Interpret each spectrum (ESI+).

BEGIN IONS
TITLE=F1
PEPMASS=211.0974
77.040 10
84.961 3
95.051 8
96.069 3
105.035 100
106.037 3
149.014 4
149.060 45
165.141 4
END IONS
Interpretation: Likely 2-(2-Hydroxyethoxy)ethyl benzoate, O=C(OCCOCCO)c1ccccc1 (C11H14O4, [M+H]+). Confidence 0.74. RT = 1.8 min.
Possible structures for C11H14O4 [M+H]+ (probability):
- 2-(2-Hydroxyethoxy)ethyl benzoate, O=C(OCCOCCO)c1ccccc1: 74%
- none of these: 26%
Peaks:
- m/z 149.060 C9H9O2+ (piece *CCOC(=O)c1ccccc1)
- m/z 105.035 C7H5O+ benzoyl
- m/z 95.051 C6H7O+
- m/z 77.040 C6H5+ phenyl

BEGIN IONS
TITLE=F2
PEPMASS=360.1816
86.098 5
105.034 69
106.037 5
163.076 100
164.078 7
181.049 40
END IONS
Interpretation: [M+NH4]+ of C20H22O5; best candidate, uncertain: Di(propylene glycol) dibenzoate, CC(COCC(C)OC(=O)c1ccccc1)OC(=O)c1ccccc1. Confidence 0.62. RT = 1.8 min.
Possible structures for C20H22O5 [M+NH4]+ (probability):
- Di(propylene glycol) dibenzoate, CC(COCC(C)OC(=O)c1ccccc1)OC(=O)c1ccccc1: 62%
- 2-(2-benzoyloxypropoxy)propyl benzoate, CC(COC(=O)c1ccccc1)OCC(C)OC(=O)c1ccccc1: 14%
- 2-(1-benzoyloxypropan-2-yloxy)propyl benzoate, CC(COC(=O)c1ccccc1)OC(C)COC(=O)c1ccccc1: 6%
- 3-(3-benzoyloxypropoxy)propyl benzoate, O=C(OCCCOCCCOC(=O)c1ccccc1)c1ccccc1: 4%
- none of these: 14%
Peaks:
- m/z 181.049 C9H9O4+
- m/z 163.076 C10H11O2+
- m/z 105.034 C7H5O+

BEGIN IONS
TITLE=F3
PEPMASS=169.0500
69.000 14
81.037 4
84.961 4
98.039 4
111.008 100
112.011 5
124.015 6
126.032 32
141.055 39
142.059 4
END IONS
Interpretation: [M+H]+ of C8H8O4; best candidate, uncertain: 2,6-Dimethoxyquinone, COC1=CC(=O)C=C(OC)C1=O. Confidence 0.60. RT = 1.9 min.
Possible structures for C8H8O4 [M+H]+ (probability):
- 2,6-Dimethoxyquinone, COC1=CC(=O)C=C(OC)C1=O: 60%
- 2,5-Dimethoxy-1,4-benzoquinone, COC1=CC(=O)C(OC)=CC1=O: 14%
- 4,5-dimethoxycyclohexa-3,5-diene-1,2-dione, COC1=CC(=O)C(=O)C=C1OC: 5%
- 3,5-dimethoxycyclohexa-3,5-diene-1,2-dione, COC1=CC(=O)C(=O)C(OC)=C1: 4%
- none of these: 17%
Peaks:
- m/z 141.055 C7H9O3+ loss of CO
- m/z 111.008 C5H3O3+ loss of C3H6O

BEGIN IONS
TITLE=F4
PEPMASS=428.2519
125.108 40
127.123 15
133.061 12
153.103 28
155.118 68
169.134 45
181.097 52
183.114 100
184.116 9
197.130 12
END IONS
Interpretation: Ion C19H34N5O6+, likely [M+H]+ of C19H33N5O6; structure open. Confidence 0.86. RT = 1.9 min.
Peaks:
- m/z 197.130 C10H17N2O2+
- m/z 183.114 C9H15N2O2+
- m/z 181.097 C9H13N2O2+
- m/z 169.134 C9H17N2O+
- m/z 155.118 C8H15N2O+
- m/z 153.103 C8H13N2O+
- m/z 133.061 C4H9N2O3+
- m/z 127.123 C7H15N2+
- m/z 125.108 C7H13N2+

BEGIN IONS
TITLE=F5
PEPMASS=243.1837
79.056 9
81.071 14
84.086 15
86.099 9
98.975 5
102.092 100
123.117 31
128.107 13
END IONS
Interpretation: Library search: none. No confident formula. Low-mass fragments fit 81.071 C6H9+, 79.056 C6H7+. RT = 1.9 min

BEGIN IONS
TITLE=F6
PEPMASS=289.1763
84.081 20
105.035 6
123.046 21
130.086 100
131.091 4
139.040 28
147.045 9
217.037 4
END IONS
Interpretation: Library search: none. Ranked ion formulas (unconfirmed): C13H25N2O5+ (74% of fragment height). If right, neutral C13H24N2O5, [M+H]+. Under C13H25N2O5+: fragment formulas: 147.045 C9H7O2+, 139.040 C7H7O3+, 130.086 C6H12NO2+, 105.035 C7H5O+, 84.081 C5H10N+. RT = 1.9 min

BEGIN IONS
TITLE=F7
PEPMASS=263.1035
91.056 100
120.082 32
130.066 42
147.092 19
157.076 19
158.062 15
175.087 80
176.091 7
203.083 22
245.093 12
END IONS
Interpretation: Tentatively O=C(O)CC1NC(=O)C(Cc2ccccc2)NC1=O or a related isomer (C13H14N2O4, [M+H]+). Confidence 0.69. RT = 2.0 min.
Possible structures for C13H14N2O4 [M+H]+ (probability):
- O=C(O)CC1NC(=O)C(Cc2ccccc2)NC1=O: 69%
- 6-amino-3-benzyl-1,4-oxazocane-2,5,8-trione, NC1CC(=O)OC(=O)C(Cc2ccccc2)NC1=O: 4%
- none of these: 27%
Peaks:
- m/z 245.093 C13H13N2O3+ loss of H2O
- m/z 203.083 C11H11N2O2+ loss of C2H4O2
- m/z 175.087 C10H11N2O+ loss of C3H4O3
- m/z 157.076 C10H9N2+
- m/z 147.092 C9H11N2+
- m/z 130.066 C9H8N+
- m/z 120.082 C8H10N+
- m/z 91.056 C7H7+

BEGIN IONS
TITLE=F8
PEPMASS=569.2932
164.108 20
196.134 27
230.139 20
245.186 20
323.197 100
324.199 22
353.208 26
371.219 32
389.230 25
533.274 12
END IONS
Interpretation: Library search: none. No confident formula. Precursor loses 2 H2O to 533.274, C6H12O6 to 389.230, C12H20O10 to 245.186. RT = 2.0 min

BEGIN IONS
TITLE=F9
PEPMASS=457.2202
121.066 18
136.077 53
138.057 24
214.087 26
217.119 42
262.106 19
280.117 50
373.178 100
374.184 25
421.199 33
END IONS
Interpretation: Ion C21H33N2O9+, likely [M+H]+ of C21H32N2O9; structure open. Likely class: Carboxylic acids and derivatives. Confidence 0.88. RT = 2.0 min.
Peaks:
- m/z 421.199 C21H29N2O7+ loss of 2 H2O
- m/z 373.178 C20H25N2O5+ loss of CH8O4
- m/z 280.117 C14H18NO5+
- m/z 217.119 C9H17N2O4+
- m/z 214.087 C13H12NO2+
- m/z 136.077 C8H10NO+
- m/z 121.066 C8H9O+

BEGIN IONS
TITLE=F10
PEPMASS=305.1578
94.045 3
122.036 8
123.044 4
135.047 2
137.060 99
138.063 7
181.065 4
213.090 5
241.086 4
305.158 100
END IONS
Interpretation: Likely Hexaethylene glycol, OCCOCCOCCOCCOCCOCCO (C12H26O7, [M+Na]+). Another ion of the same compound would help confirm this. Confidence 0.79. RT = 2.1 min.
Peaks:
- m/z 305.158 C12H26NaO7+ (precursor)
- m/z 137.060 C8H9O2+

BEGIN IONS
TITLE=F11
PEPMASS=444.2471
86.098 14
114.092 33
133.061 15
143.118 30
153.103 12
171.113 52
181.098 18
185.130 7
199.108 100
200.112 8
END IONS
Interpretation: Ion C19H34N5O7+, likely [M+H]+ of C19H33N5O7; structure open. Confidence 0.82. RT = 2.2 min.
Peaks:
- m/z 199.108 C9H15N2O3+
- m/z 185.130 C9H17N2O2+
- m/z 181.098 C9H13N2O2+
- m/z 171.113 C8H15N2O2+
- m/z 153.103 C8H13N2O+
- m/z 143.118 C7H15N2O+
- m/z 133.061 C4H9N2O3+
- m/z 114.092 C6H12NO+

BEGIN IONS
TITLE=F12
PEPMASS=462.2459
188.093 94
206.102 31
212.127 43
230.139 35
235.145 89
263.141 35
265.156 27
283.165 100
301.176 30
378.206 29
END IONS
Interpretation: Ion C20H36N3O9+, likely [M+H]+ of C20H35N3O9; structure open. Confidence 0.85. RT = 2.2 min.
Possible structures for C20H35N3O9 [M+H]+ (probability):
- CC(C)CC(NC(=O)C(C)NCC(=O)C(O)C(O)C(O)CO)C(=O)N1CCCC1C(=O)O (in silico): 7%
- CCC(C)C(NC(=O)C(C)NCC(=O)C(O)C(O)C(O)CO)C(=O)N1CCCC1C(=O)O (in silico): 5%
- none of these: 88%
Peaks:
- m/z 378.206 C19H28N3O5+ loss of CH8O4
- m/z 301.176 C14H25N2O5+
- m/z 283.165 C14H23N2O4+
- m/z 265.156 C14H21N2O3+
- m/z 235.145 C13H19N2O2+
- m/z 230.139 C11H20NO4+
- m/z 212.127 C11H18NO3+
- m/z 206.102 C8H16NO5+
- m/z 188.093 C8H14NO4+

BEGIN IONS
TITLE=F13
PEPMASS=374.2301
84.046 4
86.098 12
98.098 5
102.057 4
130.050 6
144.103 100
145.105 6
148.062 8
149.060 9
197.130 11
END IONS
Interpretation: Ion formula probably C17H32N3O6+. Confidence 0.73. RT = 2.2 min.
Peaks:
- m/z 197.130 C10H17N2O2+
- m/z 149.060 C9H9O2+
- m/z 148.062 C5H10NO4+
- m/z 144.103 C7H14NO2+
- m/z 130.050 C5H8NO3+

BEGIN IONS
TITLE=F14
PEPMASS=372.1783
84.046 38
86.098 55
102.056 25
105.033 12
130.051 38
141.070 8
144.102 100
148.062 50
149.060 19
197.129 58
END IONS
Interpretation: Ion C16H26N3O7+, likely [M+H]+ of C16H25N3O7; structure open. Confidence 0.82. RT = 2.3 min.
Possible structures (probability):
- Glu-Leu-Glu, CC(C)CC(NC(=O)C(N)CCC(=O)O)C(=O)NC(CCC(=O)O)C(=O)O as [M+H-H2O]+: 7%
- CC(C)CC(NC(=O)C1CCC(=O)N1)C(=O)NC(CCC(=O)O)C(=O)O as [M+H]+ (in silico): 7%
- none of these: 86%
Peaks:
- m/z 197.129 C10H17N2O2+
- m/z 149.060 C9H9O2+
- m/z 144.102 C7H14NO2+
- m/z 141.070 C11H9+
- m/z 130.051 C5H8NO3+
- m/z 105.033 C7H5O+
- m/z 102.056 C4H8NO2+
- m/z 86.098 C5H12N+
- m/z 84.046 C4H6NO+

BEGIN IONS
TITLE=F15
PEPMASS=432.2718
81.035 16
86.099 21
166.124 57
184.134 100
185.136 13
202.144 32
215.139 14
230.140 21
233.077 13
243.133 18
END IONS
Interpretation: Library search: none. No confident formula. Low-mass fragments fit 166.124 C10H16NO+. RT = 2.4 min

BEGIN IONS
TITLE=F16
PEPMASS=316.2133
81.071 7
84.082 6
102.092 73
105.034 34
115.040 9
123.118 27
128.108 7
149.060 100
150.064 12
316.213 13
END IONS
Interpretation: Ion C16H30NO5+, likely [M+H]+ of C16H29NO5; structure open. Confidence 0.89. RT = 2.4 min.
Possible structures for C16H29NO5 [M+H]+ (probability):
- COC(=O)CCC(=O)OCCN1C(C)(C)CC(O)CC1(C)C: 21%
- COC(=O)CCC(=O)OC1CC(C)(C)N(CCO)C(C)(C)C1 (in silico): 6%
- none of these: 73%
Peaks:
- m/z 316.213 C16H30NO5+ (precursor)
- m/z 149.060 C9H9O2+
- m/z 128.108 C7H14NO+
- m/z 123.118 C9H15+
- m/z 115.040 C5H7O3+
- m/z 105.034 C7H5O+
- m/z 102.092 C5H12NO+
- m/z 81.071 C6H9+

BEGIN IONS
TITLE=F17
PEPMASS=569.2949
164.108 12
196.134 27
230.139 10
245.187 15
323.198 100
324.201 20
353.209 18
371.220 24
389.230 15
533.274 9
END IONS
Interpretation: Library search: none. No confident formula. Precursor loses C6H12O6 to 389.230, C12H20O10 to 245.187. RT = 2.4 min

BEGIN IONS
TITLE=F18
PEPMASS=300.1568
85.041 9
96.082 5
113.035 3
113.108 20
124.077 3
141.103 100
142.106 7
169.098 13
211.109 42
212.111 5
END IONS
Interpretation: Ion C13H22N3O5+, likely [M+H]+ of C13H21N3O5; structure open. Likely class: Carboxylic acids and derivatives. Confidence 0.73. RT = 2.4 min.
Peaks:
- m/z 211.109 C10H15N2O3+ loss of C3H7NO2
- m/z 169.098 C8H13N2O2+
- m/z 141.103 C7H13N2O+
- m/z 113.108 C6H13N2+
- m/z 96.082 C6H10N+

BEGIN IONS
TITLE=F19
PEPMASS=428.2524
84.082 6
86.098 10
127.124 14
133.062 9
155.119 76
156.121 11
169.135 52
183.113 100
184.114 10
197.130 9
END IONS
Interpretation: Ion C19H34N5O6+, likely [M+H]+ of C19H33N5O6; structure open. Confidence 0.89. RT = 2.4 min.
Peaks:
- m/z 197.130 C10H17N2O2+
- m/z 183.113 C9H15N2O2+
- m/z 169.135 C9H17N2O+
- m/z 155.119 C8H15N2O+
- m/z 133.062 C4H9N2O3+
- m/z 127.124 C7H15N2+
- m/z 86.098 C5H12N+

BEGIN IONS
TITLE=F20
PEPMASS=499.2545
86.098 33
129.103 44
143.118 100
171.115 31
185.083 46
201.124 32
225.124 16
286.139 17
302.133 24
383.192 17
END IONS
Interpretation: Ion formula probably C26H35N4O6+. This spectrum alone may not be enough to confirm it. Confidence 0.52. RT = 2.4 min.
Peaks:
- m/z 383.192 C17H27N4O6+
- m/z 302.133 C12H20N3O6+
- m/z 286.139 C12H20N3O5+
- m/z 225.124 C11H17N2O3+
- m/z 201.124 C9H17N2O3+
- m/z 185.083 C10H9N4+
- m/z 171.115 C8H15N2O2+
- m/z 143.118 C7H15N2O+
- m/z 129.103 C6H13N2O+
- m/z 86.098 C5H12N+

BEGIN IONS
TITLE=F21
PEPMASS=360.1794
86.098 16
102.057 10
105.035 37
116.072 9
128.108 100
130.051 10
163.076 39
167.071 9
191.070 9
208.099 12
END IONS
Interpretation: Ion formula probably C20H26NO5+. This scan alone may not settle the call. Confidence 0.82. RT = 2.5 min.
Possible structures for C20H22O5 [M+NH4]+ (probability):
- Di(propylene glycol) dibenzoate, CC(COCC(C)OC(=O)c1ccccc1)OC(=O)c1ccccc1: 9%
- 2-(2-benzoyloxypropoxy)propyl benzoate, CC(COC(=O)c1ccccc1)OCC(C)OC(=O)c1ccccc1: 3%
- 3-(2-benzoyloxypropoxy)propyl benzoate, CC(COCCCOC(=O)c1ccccc1)OC(=O)c1ccccc1: 3%
- none of these: 85%
Peaks:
- m/z 208.099 C11H14NO3+
- m/z 191.070 C11H11O3+
- m/z 167.071 C9H11O3+
- m/z 163.076 C10H11O2+
- m/z 130.051 C5H8NO3+
- m/z 128.108 C7H14NO+
- m/z 116.072 C5H10NO2+
- m/z 102.057 C4H8NO2+

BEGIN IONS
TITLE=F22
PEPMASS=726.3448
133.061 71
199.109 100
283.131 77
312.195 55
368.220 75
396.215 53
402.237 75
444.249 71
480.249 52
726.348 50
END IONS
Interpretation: Ion formula probably C29H52N5O16+. Confidence 0.54. RT = 2.5 min.
Peaks:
- m/z 726.348 C29H52N5O16+ (precursor)
- m/z 444.249 C19H34N5O7+
- m/z 402.237 C17H32N5O6+
- m/z 283.131 C13H19N2O5+
- m/z 199.109 C9H15N2O3+
- m/z 133.061 C4H9N2O3+

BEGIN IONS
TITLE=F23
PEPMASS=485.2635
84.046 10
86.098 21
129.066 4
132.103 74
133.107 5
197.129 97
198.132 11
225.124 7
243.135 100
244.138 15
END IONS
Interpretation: Ion formula probably C22H37N4O8+. Confidence 0.90. RT = 2.6 min.
Peaks:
- m/z 243.135 C11H19N2O4+
- m/z 225.124 C11H17N2O3+
- m/z 197.129 C10H17N2O2+
- m/z 132.103 C6H14NO2+
- m/z 86.098 C5H12N+

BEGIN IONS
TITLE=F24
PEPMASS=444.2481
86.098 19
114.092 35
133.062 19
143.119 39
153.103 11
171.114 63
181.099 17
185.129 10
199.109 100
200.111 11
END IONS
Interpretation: Ion C19H34N5O7+, likely [M+H]+ of C19H33N5O7; structure open. Confidence 0.82. RT = 2.7 min.
Peaks:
- m/z 199.109 C9H15N2O3+
- m/z 185.129 C9H17N2O2+
- m/z 181.099 C9H13N2O2+
- m/z 171.114 C8H15N2O2+
- m/z 153.103 C8H13N2O+
- m/z 143.119 C7H15N2O+
- m/z 133.062 C4H9N2O3+
- m/z 114.092 C6H12NO+

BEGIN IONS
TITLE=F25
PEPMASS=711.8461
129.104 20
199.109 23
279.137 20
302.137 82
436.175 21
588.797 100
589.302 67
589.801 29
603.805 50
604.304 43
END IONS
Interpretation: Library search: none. No confident formula. Low-mass fragments fit 129.104 C6H13N2O+. RT = 2.7 min

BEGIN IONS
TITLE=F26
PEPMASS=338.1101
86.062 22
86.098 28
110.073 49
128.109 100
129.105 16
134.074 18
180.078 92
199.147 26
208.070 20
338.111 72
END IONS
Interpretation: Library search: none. No confident formula. Low-mass fragments fit 86.098 C5H12N+. Often a marker: 86.098 (leucine or isoleucine immonium); isomers are possible. RT = 2.7 min

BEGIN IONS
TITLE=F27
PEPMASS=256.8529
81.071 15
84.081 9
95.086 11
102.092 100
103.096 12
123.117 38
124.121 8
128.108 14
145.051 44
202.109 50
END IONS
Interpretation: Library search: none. No confident formula. RT = 2.8 min

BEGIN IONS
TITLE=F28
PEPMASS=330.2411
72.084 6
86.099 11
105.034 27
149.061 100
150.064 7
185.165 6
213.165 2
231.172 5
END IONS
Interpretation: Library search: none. Ranked ion formulas (unconfirmed): C21H32NO2+ (40% of fragment height). RT = 2.8 min

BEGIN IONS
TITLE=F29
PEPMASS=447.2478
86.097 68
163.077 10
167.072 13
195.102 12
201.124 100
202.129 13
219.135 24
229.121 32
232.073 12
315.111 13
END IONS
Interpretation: Tentatively Asp-Leu-Leu-Ser, CC(C)CC(NC(=O)C(N)CC(=O)O)C(=O)NC(CC(C)C)C(=O)NC(CO)C(=O)O or a related isomer (C19H34N4O8, [M+H]+). Confidence 0.51. RT = 2.8 min.
Peaks:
- m/z 232.073 C11H10N3O3+
- m/z 219.135 C9H19N2O4+
- m/z 201.124 C9H17N2O3+
- m/z 195.102 C11H15O3+
- m/z 167.072 C9H11O3+
- m/z 86.097 C5H12N+

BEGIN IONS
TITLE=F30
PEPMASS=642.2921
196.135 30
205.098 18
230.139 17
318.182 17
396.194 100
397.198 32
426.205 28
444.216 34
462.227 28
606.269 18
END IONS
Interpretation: Ion formula probably C29H44N3O13+. Confidence 0.53. RT = 2.9 min.
Peaks:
- m/z 606.269 C29H40N3O11+ loss of 2 H2O
- m/z 318.182 C17H24N3O3+
- m/z 230.139 C11H20NO4+
- m/z 205.098 C11H13N2O2+
- m/z 196.135 C11H18NO2+

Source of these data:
Species: Homo sapiens
Acquired on: maXis
Preparation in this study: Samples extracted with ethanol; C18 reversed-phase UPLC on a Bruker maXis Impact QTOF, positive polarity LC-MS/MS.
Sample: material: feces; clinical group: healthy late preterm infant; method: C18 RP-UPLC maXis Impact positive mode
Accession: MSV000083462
